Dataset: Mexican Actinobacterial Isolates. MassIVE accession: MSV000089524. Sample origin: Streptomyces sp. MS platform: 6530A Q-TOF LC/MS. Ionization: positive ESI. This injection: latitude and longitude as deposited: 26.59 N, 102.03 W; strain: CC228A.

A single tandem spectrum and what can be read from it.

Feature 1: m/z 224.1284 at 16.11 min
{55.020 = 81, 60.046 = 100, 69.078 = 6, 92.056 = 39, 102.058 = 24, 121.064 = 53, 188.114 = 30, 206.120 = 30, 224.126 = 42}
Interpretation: Ion formula probably C12H18NO3+.
Annotated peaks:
  224.126 precursor
  206.120 C12H16NO2+
  121.064 C8H9O+
  60.046 C2H6NO+
